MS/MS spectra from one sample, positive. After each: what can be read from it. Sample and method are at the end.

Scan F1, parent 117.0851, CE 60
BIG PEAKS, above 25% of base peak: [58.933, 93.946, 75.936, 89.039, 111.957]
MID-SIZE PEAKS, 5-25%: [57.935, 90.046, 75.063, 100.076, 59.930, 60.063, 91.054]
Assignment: Unknown.

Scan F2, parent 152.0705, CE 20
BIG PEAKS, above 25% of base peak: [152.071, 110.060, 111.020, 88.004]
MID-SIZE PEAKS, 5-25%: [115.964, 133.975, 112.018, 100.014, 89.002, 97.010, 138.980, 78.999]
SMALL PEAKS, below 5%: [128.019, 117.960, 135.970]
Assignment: Tentative composition C8H10NO2+.

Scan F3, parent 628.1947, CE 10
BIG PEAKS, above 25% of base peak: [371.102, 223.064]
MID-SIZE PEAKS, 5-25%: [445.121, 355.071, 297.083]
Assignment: Likely siloxane background ion. This scan alone may not settle the call. Estimated probability 0.93.

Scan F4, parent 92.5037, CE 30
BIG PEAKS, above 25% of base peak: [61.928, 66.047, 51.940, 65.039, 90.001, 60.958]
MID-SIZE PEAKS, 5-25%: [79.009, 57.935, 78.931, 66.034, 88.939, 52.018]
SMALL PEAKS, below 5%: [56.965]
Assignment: Unassigned.

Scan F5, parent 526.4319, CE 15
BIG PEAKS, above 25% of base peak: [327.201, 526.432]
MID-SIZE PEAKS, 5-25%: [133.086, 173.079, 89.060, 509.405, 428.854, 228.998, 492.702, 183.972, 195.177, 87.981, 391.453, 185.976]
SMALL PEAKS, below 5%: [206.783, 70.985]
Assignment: Tentative composition C27H60NO8+. Estimated probability 0.64.
Chance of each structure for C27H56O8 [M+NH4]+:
CCCCCCCCCCCCCOCCOCCOCCOCCOCCOCCOCCO 0.11
CC(C)CCCCCCCCCCOCCOCCOCCOCCOCCOCCOCCO 0.06
not listed 0.83
Assigned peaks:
526.432 = C27H60NO8+ (precursor)
509.405 = C27H57O8+ (loss of NH3)
327.201 = C14H31O8+ (loss of C13H29N)

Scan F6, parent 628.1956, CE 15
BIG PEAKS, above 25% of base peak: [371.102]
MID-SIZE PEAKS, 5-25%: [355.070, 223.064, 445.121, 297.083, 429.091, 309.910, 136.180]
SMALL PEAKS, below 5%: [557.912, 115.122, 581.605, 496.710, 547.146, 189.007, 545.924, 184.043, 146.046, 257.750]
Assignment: Likely siloxane background ion. This scan alone may not settle the call. Estimated probability 0.93.

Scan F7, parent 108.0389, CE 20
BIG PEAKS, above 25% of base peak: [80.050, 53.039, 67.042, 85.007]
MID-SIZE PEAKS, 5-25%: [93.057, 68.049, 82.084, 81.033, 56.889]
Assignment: No confident match or formula.

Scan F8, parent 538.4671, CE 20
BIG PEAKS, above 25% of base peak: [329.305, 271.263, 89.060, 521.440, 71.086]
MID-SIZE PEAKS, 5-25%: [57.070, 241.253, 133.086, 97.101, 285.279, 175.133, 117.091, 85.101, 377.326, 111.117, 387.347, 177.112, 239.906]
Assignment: Precursor loses NH3 to 521.440. Fragments with one fitting formula: 133.086 C6H13O3+, 117.091 C6H13O2+, 111.117 C8H15+, 97.101 C7H13+, 89.060 C4H9O2+, 85.101 C6H13+, 71.086 C5H11+, 57.070 C4H9+. Possible markers: 133.086 (polyethylene glycol unit), 89.060 (polyethylene glycol unit).

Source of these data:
Study organism: Homo sapiens
Dataset: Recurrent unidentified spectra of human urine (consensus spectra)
